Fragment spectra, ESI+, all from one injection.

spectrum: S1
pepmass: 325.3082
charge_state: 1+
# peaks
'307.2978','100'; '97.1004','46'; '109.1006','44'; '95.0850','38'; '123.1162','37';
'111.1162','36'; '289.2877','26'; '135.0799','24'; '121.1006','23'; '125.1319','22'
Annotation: Ion C21H41O2+, likely [M+H]+ of C21H40O2; structure open. Class: Fatty Acyls. Confidence 0.92. Retention 31.4 min.
Peak formulas, by exact mass: 95.0850 = C7H11+; 97.1004 = C7H13+; 109.1006 = C8H13+; 111.1162 = C8H15+; 121.1006 = C9H13+; 123.1162 = C9H15+; 125.1319 = C9H17+; 289.2877 = C21H37+; 307.2978 = C21H39O+

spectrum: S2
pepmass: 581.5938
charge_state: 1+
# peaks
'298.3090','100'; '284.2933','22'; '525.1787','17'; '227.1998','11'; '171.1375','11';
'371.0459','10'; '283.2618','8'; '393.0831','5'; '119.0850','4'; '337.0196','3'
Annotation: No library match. Candidate ion formulas, none certain: C37H77N2O2+ (score 0.37, explains 57%). Low-mass fragments fit 171.1375 C10H19O2+. Retention 31.5 min.

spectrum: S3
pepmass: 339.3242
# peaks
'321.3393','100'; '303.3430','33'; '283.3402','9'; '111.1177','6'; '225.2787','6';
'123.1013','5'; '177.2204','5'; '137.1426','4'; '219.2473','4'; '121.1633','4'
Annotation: Tentative composition C22H43O2+. Much of the strong signal is not assigned to this ion. Retention 31.5 min.

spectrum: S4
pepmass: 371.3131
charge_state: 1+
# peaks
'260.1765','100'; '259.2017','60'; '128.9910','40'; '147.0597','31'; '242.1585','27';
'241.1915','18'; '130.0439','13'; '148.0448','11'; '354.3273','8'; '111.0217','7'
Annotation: The ion is C22H43O4+. A better scan would help confirm this. Much of the strong signal is not assigned to this ion. Retention 31.6 min.

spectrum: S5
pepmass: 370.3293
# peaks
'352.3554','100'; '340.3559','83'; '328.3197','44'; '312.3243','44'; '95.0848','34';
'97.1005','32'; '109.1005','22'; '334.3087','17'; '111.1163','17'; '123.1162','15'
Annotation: Ion C22H44NO3+, likely [M+H]+ of C22H43NO3; structure open. Confidence 0.80. Retention 31.3 min.
Peak formulas, by exact mass: 95.0848 = C7H11+; 97.1005 = C7H13+; 109.1005 = C8H13+; 111.1163 = C8H15+; 123.1162 = C9H15+; 312.3243 = C20H42NO+; 328.3197 = C20H42NO2+; 334.3087 = C22H40NO+

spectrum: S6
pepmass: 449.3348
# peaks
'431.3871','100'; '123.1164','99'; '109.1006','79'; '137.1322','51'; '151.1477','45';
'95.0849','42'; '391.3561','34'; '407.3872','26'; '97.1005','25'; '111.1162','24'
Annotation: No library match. No confident formula. Low-mass fragments fit 151.1477 C11H19+, 137.1322 C10H17+, 123.1164 C9H15+, 111.1162 C8H15+, 109.1006 C8H13+, 97.1005 C7H13+, 95.0849 C7H11+. Retention 31.4 min.

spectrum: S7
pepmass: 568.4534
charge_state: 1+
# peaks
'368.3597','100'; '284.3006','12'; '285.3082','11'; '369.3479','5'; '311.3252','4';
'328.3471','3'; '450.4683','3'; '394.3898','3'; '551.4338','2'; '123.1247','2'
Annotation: Tentative composition C33H62NO6+. A better scan would help confirm this. Much of the strong signal is not assigned to this ion. Retention 31.4 min.

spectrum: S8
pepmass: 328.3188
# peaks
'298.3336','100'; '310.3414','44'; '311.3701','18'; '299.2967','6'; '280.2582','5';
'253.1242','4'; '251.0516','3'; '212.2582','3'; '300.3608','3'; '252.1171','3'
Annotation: Tentative composition C20H42NO2+. A better scan would help confirm this. Retention 31.5 min.

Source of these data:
Source: Homo sapiens
Acquired on: LTQ Orbitrap Velos
This injection: method: lipidomics, positive mode, HSS T3 column, LTQ Orbitrap Velos; material: primary human microvascular endothelial cells; time: 48 h; extract: MPLEx chloroform phase (lipids); treatment: icMERS-CoV infection
Title: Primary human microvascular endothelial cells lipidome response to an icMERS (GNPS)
Tags: omics, lipidomics, MERS-CoV
